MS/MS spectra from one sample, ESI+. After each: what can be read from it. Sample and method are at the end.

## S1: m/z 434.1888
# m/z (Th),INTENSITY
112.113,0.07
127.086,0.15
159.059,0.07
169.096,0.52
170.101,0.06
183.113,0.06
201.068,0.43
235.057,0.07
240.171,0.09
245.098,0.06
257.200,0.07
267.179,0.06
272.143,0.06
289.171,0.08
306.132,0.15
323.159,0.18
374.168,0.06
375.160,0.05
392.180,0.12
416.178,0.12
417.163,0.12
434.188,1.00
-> Ion formula probably C17H32N5O4S2+. Confidence 0.53. RT = 0.5 min.
Fragment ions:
- 112.113: C7H14N+
- 127.086: C6H11N2O+
- 159.059: C6H11N2OS+
- 169.096: C8H13N2O2+
- 183.113: C9H15N2O2+
- 240.171: C12H22N3O2+
- 272.143: C12H22N3O2S+
- 289.171: C12H25N4O2S+
- 306.132: C12H24N3O2S2+
- 323.159: C12H27N4O2S2+
- 374.168: C15H28N5O2S2+ loss of C2H4O2
- 392.180: C15H30N5O3S2+ loss of C2H2O
- 416.178: C17H30N5O3S2+ loss of H2O
- 417.163: C17H29N4O4S2+ loss of NH3
- 434.188: precursor

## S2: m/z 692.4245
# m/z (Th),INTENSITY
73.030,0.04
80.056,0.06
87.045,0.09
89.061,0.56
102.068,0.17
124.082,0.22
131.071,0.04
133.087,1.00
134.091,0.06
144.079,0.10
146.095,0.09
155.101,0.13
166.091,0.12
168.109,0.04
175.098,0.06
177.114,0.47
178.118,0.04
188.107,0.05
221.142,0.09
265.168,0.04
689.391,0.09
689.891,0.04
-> By mass alone: 89.061 C4H9O2+, 87.045 C4H7O2+. Often a marker: 89.061 (polyethylene glycol unit); isomers are possible. Formula: undetermined. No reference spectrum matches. RT = 4.5 min

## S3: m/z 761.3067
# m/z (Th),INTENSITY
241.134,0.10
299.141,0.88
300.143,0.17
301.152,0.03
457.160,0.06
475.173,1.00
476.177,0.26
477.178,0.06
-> Ion formula probably C39H45N4O12+. Confidence 0.69. RT = 5.6 min.
Candidates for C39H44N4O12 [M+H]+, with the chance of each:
- Bilirubin glucuronide, C=CC1=C(C)C(=Cc2[nH]c(Cc3[nH]c(C=C4NC(=O)C(C)=C4C=C)c(C)c3CCC(=O)O)c(CCC(=O)OC3OC(C(=O)O)C(O)C(O)C3O)c2C)NC1=O, p=0.30
- mono(glucosyluronic acid)bilirubin, C=CC1=C(C)C(=Cc2[nH]c(Cc3[nH]c(C=C4NC(=O)C(C)=C4C=C)c(C)c3CCC(=O)OC3OC(C(=O)O)C(O)C(O)C3O)c(CCC(=O)O)c2C)NC1=O, p=0.12
- C=CC1=C(C)C(=Cc2[nH]c(Cc3[nH]c(C=C4NC(=O)C(C)=C4C=C)c(C)c3CCC(=O)O)c(CCC(=O)OC3C(O)OC(C(=O)O)C(O)C3O)c2C)NC1=O, p=0.08
- other, p=0.50
Fragment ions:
- 241.134: C15H17N2O+

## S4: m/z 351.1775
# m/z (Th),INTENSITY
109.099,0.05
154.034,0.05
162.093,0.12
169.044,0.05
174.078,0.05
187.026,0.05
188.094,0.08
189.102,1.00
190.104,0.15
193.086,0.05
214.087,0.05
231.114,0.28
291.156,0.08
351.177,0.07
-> Ranked ion formulas (unconfirmed): C15H31N2O3S2+, score 0.20. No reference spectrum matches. RT = 2.5 min

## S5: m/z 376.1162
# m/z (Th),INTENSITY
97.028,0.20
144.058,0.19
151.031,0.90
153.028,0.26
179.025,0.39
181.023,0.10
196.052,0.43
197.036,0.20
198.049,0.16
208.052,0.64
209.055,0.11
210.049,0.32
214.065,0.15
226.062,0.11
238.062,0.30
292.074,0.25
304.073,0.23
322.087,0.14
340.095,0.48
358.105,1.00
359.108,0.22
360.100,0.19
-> C16H23ClNO7+; most likely C16H22ClNO7 as [M+H]+. No structure assigned. Confidence 0.89. RT = 1.9 min.
Fragment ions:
- 97.028: C5H5O2+
- 144.058: C7H11ClN+
- 151.031: C9H8Cl+
- 179.025: C10H8ClO+
- 196.052: C10H11ClNO+
- 197.036: C10H10ClO2+
- 208.052: C11H11ClNO+
- 226.062: C11H13ClNO2+
- 238.062: C12H13ClNO2+
- 292.074: C15H15ClNO3+ loss of CH8O4
- 304.073: C16H15ClNO3+ loss of H8O4
- 322.087: C16H17ClNO4+ loss of 3 H2O
- 340.095: C16H19ClNO5+ loss of 2 H2O
- 358.105: C16H21ClNO6+ loss of H2O

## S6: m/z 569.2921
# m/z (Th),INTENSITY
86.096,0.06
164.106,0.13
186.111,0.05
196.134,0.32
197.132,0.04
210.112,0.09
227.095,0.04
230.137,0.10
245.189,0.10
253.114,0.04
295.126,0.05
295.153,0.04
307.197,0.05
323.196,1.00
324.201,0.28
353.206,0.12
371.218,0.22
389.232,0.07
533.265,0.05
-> Precursor loses C12H20O10 to 245.189. By mass alone: 86.096 C5H12N+. Formula: undetermined. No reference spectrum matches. RT = 2.3 min

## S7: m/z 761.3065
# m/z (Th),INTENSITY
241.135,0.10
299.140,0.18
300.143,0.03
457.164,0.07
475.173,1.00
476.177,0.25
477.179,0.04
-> Tentatively C=CC1=C(C)C(=Cc2[nH]c(Cc3[nH]c(C=C4NC(=O)C(C)=C4C=C)c(C)c3CCC(=O)O)c(CCC(=O)OC3C(O)OC(C(=O)O)C(O)C3O)c2C)NC1=O or a related isomer (C39H44N4O12, [M+H]+). Likely class: Tetrapyrroles and derivatives. Confidence 0.52. RT = 5.5 min.
Candidates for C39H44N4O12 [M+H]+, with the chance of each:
- Bilirubin glucuronide, C=CC1=C(C)C(=Cc2[nH]c(Cc3[nH]c(C=C4NC(=O)C(C)=C4C=C)c(C)c3CCC(=O)O)c(CCC(=O)OC3OC(C(=O)O)C(O)C(O)C3O)c2C)NC1=O, p=0.22
- mono(glucosyluronic acid)bilirubin, C=CC1=C(C)C(=Cc2[nH]c(Cc3[nH]c(C=C4NC(=O)C(C)=C4C=C)c(C)c3CCC(=O)OC3OC(C(=O)O)C(O)C(O)C3O)c(CCC(=O)O)c2C)NC1=O, p=0.13
- C=CC1=C(C)C(=Cc2[nH]c(Cc3[nH]c(C=C4NC(=O)C(C)=C4C=C)c(C)c3CCC(=O)O)c(CCC(=O)OC3C(O)OC(C(=O)O)C(O)C3O)c2C)NC1=O, p=0.12
- C=CC1=C(C)C(=Cc2[nH]c(Cc3[nH]c(C=C4NC(=O)C(C)=C4C=C)c(C)c3CCC(=O)OC3C(O)C(O)OC(C(=O)O)C3O)c(CCC(=O)O)c2C)NC1=O, p=0.04
- C=CC1=C(C)C(=Cc2[nH]c(Cc3[nH]c(C=C4NC(=O)C(C)=C4C=C)c(C)c3CCC(=O)O)c(CCC(=O)OC3C(O)C(O)OC(C(=O)O)C3O)c2C)NC1=O, p=0.03
- other, p=0.46
Fragment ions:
- 241.135: C15H17N2O+

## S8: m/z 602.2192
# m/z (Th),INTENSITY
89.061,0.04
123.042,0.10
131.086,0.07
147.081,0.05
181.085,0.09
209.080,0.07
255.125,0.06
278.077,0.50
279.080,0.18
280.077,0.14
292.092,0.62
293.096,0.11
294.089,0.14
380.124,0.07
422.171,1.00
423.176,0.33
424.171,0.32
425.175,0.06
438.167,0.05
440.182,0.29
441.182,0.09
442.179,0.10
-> Ranked ion formulas (unconfirmed): C37H32NO7+, score 0.10. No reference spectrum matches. RT = 6.2 min

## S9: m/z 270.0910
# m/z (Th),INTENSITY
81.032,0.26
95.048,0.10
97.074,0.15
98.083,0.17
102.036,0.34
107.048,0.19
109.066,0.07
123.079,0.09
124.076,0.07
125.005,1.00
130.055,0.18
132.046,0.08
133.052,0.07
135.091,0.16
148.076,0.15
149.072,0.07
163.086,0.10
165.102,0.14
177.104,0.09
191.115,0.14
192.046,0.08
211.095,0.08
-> Ion formula probably C11H16N3O3S+. Confidence 0.69. RT = 0.7 min.
Fragment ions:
- 102.036: C4H8NS+
- 107.048: C7H7O+
- 109.066: C7H9O+
- 123.079: C8H11O+
- 124.076: C7H10NO+
- 125.005: C6H5OS+
- 135.091: C8H11N2+
- 148.076: C9H10NO+
- 149.072: C8H9N2O+
- 163.086: C9H11N2O+
- 165.102: C9H13N2O+
- 192.046: C10H10NOS+ loss of CH6N2O2

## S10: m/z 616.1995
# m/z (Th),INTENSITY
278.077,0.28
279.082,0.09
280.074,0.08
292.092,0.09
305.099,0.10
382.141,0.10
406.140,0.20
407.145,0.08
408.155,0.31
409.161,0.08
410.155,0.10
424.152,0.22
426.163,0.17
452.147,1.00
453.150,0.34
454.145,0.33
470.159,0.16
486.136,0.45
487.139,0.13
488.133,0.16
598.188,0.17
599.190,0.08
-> Precursor loses H2O to 598.188, C6H10O5 to 454.145. Ranked ion formulas (unconfirmed): C30H34NO13+, score 0.46; C37H30NO8+, score 0.24. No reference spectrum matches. RT = 6.3 min

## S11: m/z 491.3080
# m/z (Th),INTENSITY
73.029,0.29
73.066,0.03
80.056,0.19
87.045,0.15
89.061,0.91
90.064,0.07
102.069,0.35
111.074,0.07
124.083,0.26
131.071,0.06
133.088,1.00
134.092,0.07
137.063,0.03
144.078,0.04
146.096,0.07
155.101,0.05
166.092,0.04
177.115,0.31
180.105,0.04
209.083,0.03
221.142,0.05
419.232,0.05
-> By mass alone: 89.061 C4H9O2+, 87.045 C4H7O2+, 73.029 C3H5O2+. Often a marker: 89.061 (polyethylene glycol unit); isomers are possible. Formula: undetermined. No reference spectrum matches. RT = 4.6 min

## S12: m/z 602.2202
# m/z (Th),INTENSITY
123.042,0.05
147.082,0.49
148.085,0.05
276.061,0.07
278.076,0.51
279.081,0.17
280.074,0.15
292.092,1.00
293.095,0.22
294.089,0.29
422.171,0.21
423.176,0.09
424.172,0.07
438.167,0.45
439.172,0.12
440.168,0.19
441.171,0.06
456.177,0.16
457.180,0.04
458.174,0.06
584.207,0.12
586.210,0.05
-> Precursor loses H2O to 584.207, C6H10O5 to 440.168. Ranked ion formulas (unconfirmed): C37H32NO7+, score 0.47; C28H37NNaO12+, score 0.39. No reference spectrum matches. RT = 6.3 min

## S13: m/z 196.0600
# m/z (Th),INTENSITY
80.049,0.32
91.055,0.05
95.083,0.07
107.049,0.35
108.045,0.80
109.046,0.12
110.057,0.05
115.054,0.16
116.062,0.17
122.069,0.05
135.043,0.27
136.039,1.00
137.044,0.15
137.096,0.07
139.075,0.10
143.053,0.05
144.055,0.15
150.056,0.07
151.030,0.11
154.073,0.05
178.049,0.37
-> Likely N-Acetyl Mesalazine, CC(=O)Nc1ccc(O)c(C(=O)O)c1 (C9H9NO4, [M+H]+). Likely class: Benzene and substituted derivatives. Confidence 0.82. RT = 1.6 min.
Candidates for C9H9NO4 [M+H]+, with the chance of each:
- N-Acetyl Mesalazine, CC(=O)Nc1ccc(O)c(C(=O)O)c1, p=0.82
- other, p=0.18
Fragment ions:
- 80.049: C5H6N+
- 91.055: C7H7+
- 107.049: C7H7O+ loss of C2H3NO3
- 108.045: C6H6NO+ loss of C3H4O3
- 135.043: C8H7O2+ loss of CH3NO2
- 136.039: C7H6NO2+ loss of C2H4O2
- 150.056: C8H8NO2+ loss of CH2O2
- 178.049: C9H8NO3+ loss of H2O

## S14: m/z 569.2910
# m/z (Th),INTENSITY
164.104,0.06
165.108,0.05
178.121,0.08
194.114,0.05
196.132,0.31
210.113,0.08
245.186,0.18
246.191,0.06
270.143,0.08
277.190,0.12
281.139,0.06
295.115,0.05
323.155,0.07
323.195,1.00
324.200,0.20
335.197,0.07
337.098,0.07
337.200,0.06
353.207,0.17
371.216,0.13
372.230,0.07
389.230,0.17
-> Precursor loses C6H12O6 to 389.230, C12H20O10 to 245.186. Formula: undetermined. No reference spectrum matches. RT = 2.2 min

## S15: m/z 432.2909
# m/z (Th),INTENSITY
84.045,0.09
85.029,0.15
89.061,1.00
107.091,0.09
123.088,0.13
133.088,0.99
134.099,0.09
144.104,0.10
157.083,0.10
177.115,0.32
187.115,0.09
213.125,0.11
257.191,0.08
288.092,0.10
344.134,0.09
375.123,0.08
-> By mass alone: 89.061 C4H9O2+, 85.029 C4H5O2+, 84.045 C4H6NO+. Often a marker: 89.061 (polyethylene glycol unit); isomers are possible. Formula: undetermined. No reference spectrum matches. RT = 3.6 min

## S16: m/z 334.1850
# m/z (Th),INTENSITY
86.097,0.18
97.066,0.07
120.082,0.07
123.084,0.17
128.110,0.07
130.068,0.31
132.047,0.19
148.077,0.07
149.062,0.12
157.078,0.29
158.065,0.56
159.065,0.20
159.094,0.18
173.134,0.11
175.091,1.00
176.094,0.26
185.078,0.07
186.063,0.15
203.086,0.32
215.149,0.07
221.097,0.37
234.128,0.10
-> Ion formula probably C15H28NO7+. The call may need more than this one scan. Some main peaks are unassigned, so the spectrum may be mixed. RT = 3.7 min

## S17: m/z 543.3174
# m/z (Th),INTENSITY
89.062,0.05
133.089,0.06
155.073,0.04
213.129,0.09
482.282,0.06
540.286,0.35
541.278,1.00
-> Ion formula probably C29H43N4O6+. This ion alone may not settle the call. Some main peaks are unassigned, so the spectrum may be mixed. RT = 3.8 min

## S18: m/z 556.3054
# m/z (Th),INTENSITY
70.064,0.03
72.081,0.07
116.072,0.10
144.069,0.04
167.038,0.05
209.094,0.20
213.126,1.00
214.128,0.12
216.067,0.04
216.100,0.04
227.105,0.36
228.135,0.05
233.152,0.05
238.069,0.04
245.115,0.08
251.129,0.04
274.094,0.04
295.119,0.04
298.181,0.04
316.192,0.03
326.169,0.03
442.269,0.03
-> C24H42N7O8+; most likely C24H41N7O8 as [M+H]+. No structure assigned. This scan alone may not settle the call. Confidence 0.81. RT = 3.3 min.
Fragment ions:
- 72.081: C4H10N+
- 213.126: C15H17O+
- 228.135: C10H18N3O3+

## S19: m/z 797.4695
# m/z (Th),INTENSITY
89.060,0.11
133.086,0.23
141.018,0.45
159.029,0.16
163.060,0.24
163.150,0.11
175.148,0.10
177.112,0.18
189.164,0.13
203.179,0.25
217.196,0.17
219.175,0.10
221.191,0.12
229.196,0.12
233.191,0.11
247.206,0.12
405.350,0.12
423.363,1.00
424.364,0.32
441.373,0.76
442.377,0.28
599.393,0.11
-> Tentatively Soyasaponin III, CC1(C)CC(O)C2(C)CCC3(C)C(=CCC4C5(C)CCC(OC6OC(C(=O)O)C(O)C(O)C6OC6OC(CO)C(O)C(O)C6O)C(C)(CO)C5CCC43C)C2C1 or a related isomer (C42H68O14, [M+H]+). Likely class: Prenol lipids. Confidence 0.52. RT = 5.4 min.
Candidates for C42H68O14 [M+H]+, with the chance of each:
- Soyasaponin III, CC1(C)CC(O)C2(C)CCC3(C)C(=CCC4C5(C)CCC(OC6OC(C(=O)O)C(O)C(O)C6OC6OC(CO)C(O)C(O)C6O)C(C)(CO)C5CCC43C)C2C1, p=0.39
- CC1(C)CC2C3=CCC4C5(C)CCC(OC6OC(C(=O)O)C(O)C(O)C6OC6OC(CO)C(O)C(O)C6O)C(C)(CO)C5CCC4(C)C3(C)CCC2(C)CC1O, p=0.07
- other, p=0.54
Fragment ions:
- 89.060: C4H9O2+
- 133.086: C6H13O3+
- 141.018: C6H5O4+
- 159.029: C6H7O5+
- 163.060: C6H11O5+
- 175.148: C13H19+
- 177.112: C8H17O4+
- 189.164: C14H21+
- 203.179: C15H23+
- 217.196: C16H25+
- 219.175: C15H23O+
- 221.191: C15H25O+
- 229.196: C17H25+
- 233.191: C16H25O+
- 247.206: C17H27O+
- 405.350: C30H45+
- 423.363: C30H47O+
- 441.373: C30H49O2+

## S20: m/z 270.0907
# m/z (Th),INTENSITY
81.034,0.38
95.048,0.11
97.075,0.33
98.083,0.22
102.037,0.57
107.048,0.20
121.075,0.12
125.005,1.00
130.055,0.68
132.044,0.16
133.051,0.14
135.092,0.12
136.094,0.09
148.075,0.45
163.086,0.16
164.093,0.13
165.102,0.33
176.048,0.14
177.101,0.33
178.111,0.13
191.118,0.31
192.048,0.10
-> C11H16N3O3S+; most likely C11H15N3O3S as [M+H]+. No structure assigned. Confidence 0.75. RT = 0.9 min.
Fragment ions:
- 81.034: C5H5O+
- 95.048: C6H7O+
- 97.075: C5H9N2+
- 102.037: C4H8NS+
- 107.048: C7H7O+
- 121.075: C7H9N2+
- 125.005: C6H5OS+
- 132.044: C8H6NO+
- 135.092: C8H11N2+
- 148.075: C9H10NO+
- 163.086: C9H11N2O+
- 165.102: C9H13N2O+
- 176.048: C5H10N3O2S+ loss of C6H6O
- 177.101: C10H13N2O+ loss of CH3NO2S
- 191.118: C11H15N2O+ loss of HNO2S
- 192.048: C10H10NOS+ loss of CH6N2O2

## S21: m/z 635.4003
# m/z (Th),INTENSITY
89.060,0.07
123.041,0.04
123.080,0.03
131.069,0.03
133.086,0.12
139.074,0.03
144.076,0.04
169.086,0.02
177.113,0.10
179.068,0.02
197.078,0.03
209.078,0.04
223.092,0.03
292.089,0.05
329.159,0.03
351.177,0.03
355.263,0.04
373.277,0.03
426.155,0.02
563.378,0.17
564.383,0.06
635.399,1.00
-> By mass alone: 89.060 C4H9O2+. Often a marker: 89.060 (polyethylene glycol unit); isomers are possible. Formula: undetermined. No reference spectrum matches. RT = 5.6 min

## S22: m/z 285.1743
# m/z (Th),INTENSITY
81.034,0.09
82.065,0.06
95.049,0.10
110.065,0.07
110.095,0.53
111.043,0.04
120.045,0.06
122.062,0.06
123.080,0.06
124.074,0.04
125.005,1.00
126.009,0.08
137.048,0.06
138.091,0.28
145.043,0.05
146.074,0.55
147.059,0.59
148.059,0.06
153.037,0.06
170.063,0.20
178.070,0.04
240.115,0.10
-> Tentatively CN=C(NC)NCCSCc1ccc(CN(C)C)o1 (C13H24N4OS, [M+H]+). Confidence 0.70. RT = 0.4 min.
Candidates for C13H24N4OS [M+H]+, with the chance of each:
- CN=C(NC)NCCSCc1ccc(CN(C)C)o1, p=0.70
- other, p=0.30
Fragment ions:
- 81.034: C5H5O+
- 82.065: C5H8N+
- 95.049: C6H7O+
- 110.095: C7H12N+
- 120.045: C7H6NO+
- 123.080: C8H11O+
- 125.005: C6H5OS+
- 138.091: C8H12NO+
- 145.043: C5H9N2OS+
- 146.074: C5H12N3S+
- 147.059: C5H11N2OS+
- 153.037: C8H9OS+
- 170.063: C8H12NOS+
- 240.115: C11H18N3OS+ loss of C2H7N

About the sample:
Organism: Homo sapiens
Mass spectrometer: maXis
Study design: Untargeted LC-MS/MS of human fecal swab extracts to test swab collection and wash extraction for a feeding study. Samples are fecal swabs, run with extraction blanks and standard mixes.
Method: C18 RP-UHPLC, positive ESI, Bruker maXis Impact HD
Material: feces (swab extract)
Extract: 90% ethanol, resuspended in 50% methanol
Title: feeding study
MassIVE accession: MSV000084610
